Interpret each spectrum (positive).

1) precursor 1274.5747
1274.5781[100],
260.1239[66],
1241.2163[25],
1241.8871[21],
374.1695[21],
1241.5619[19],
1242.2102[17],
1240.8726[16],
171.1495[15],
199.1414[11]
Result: Low-mass fragments fit 171.1495 C9H19N2O+. Eluted at 350 s.

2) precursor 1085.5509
423.3624[100] <C30H47O+>,
424.3657[33],
145.0493[32] <C6H9O4+>,
405.3521[23] <C30H45+>,
163.0600[14] <C6H11O5+>,
567.4041[14],
127.0389[10] <C6H7O3+>,
599.3940[9] <C36H55O7+>,
141.0179[9] <C6H5O4+>,
217.1949[8] <C16H25+>
Result: Likely CC1=C(O)C(=O)CC(OC2CC(C)(C)CC3C4=CCC5C6(C)CCC(OC7OC(C(=O)O)C(O)C(O)C7OC7OC(CO)C(O)C(O)C7OC7OC(CO)C(O)C(O)C7O)C(C)(CO)C6CCC5(C)C4(C)CCC23C)O1 or a close isomer (C54H84O22, [M+H]+). Likely class: Prenol lipids. Eluted at 359 s.
Possible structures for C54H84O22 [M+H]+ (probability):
  CC1=C(O)C(=O)CC(OC2CC(C)(C)CC3C4=CCC5C6(C)CCC(OC7OC(C(=O)O)C(O)C(O)C7OC7OC(CO)C(O)C(O)C7OC7OC(CO)C(O)C(O)C7O)C(C)(CO)C6CCC5(C)C4(C)CCC23C)O1, p=0.70
  CC1=C(O)C(=O)CC(OC23CCC(C)(C)CC2C2=CCC4C5(C)CCC(OC6OC(C(=O)O)C(O)C(O)C6OC6OC(CO)C(O)C(O)C6OC6OC(CO)C(O)C(O)C6O)C(C)(CO)C5CCC4(C)C2(C)CC3C)O1, p=0.07
  something else, p=0.23

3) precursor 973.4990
499.2372[100] <C21H39O13+>,
423.3632[70] <C30H47O+>,
441.3728[53] <C30H49O2+>,
499.7372[51],
159.0286[39] <C6H7O5+>,
141.0178[37] <C6H5O4+>,
163.0604[27] <C6H11O5+>,
424.3641[27],
177.0404[27] <C6H9O6+>,
145.0491[23] <C6H9O4+>
Result: Ion formula probably C48H77O20+. Eluted at 340 s.

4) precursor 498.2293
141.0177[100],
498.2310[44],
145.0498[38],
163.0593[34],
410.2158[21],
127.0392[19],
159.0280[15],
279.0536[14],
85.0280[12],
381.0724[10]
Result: Low-mass fragments fit 145.0498 C6H9O4+, 127.0392 C6H7O3+, 85.0280 C4H5O2+. Eluted at 337 s.

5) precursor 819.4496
819.4496[100] <precursor>,
361.0737[15] <C12H18NaO11+>,
427.2171[2] <C18H35O11+>,
343.0672[1] <C14H15O10+>,
362.0812[1],
95.0863[1] <C7H11+>
Result: Ion C42H68NaO14+, likely [M+Na]+ of C42H68O14; structure open. Likely class: Prenol lipids. Eluted at 355 s.
Possible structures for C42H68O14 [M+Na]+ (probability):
  Soyasaponin III, CC1(C)CC(O)C2(C)CCC3(C)C(=CCC4C5(C)CCC(OC6OC(C(=O)O)C(O)C(O)C6OC6OC(CO)C(O)C(O)C6O)C(C)(CO)C5CCC43C)C2C1, p=0.18
  CC1(C)CC2C3=CCC4C5(C)CCC(OC6OC(C(=O)O)C(O)C(O)C6OC6OC(CO)C(O)C(O)C6O)C(C)(CO)C5CCC4(C)C3(C)CCC2(C)CC1O, p=0.04
  something else, p=0.78

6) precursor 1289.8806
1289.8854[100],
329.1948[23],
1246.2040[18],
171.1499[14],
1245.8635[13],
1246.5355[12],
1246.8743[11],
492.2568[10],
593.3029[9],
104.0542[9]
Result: Neutral losses: HNCO to 1246.8743. Low-mass fragments fit 171.1499 C9H19N2O+. Eluted at 332 s.

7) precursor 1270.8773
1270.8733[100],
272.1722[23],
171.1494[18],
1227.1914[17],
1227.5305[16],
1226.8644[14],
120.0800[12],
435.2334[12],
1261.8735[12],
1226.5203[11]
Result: Low-mass fragments fit 171.1494 C9H19N2O+. Eluted at 334 s.

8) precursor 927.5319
425.3786[100] <C30H49O+>,
147.0648[50] <C6H11O4+>,
163.0604[40] <C6H11O5+>,
407.3687[38] <C30H47+>,
426.3814[35],
129.0547[31] <C6H9O3+>,
141.0183[22] <C6H5O4+>,
159.0287[19] <C6H7O5+>,
305.0870[18] <C12H17O9+>,
205.1948[13] <C15H25+>
Result: Ion C48H79O17+, likely [M+H]+ of C48H78O17; structure open. Likely class: Organooxygen compounds. Eluted at 357 s.
Possible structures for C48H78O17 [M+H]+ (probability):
  CC1OC(OC2C(OC3C(OC4CCC5(C)C(CCC6(C)C5CC=C5C7CC(C)(C)CC(O)C7(C)CCC56C)C4(C)C)OC(C(=O)O)C(O)C3O)OC(CO)C(O)C2O)C(O)C(O)C1O, p=0.30
  something else, p=0.70

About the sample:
Source given for the study: food metagenome
Acquired on: maXis
Study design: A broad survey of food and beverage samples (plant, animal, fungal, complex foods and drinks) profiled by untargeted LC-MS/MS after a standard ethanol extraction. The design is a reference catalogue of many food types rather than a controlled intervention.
This injection: method: C18 reverse phase UHPLC, ESI positive, Bruker maXis impact HD; extract: ethanol-water (19:1); material: Refried_beans; food category: food_source_plant; setting: solid material, frozen
Title: GFOP - Food - Beverage - Data set 1
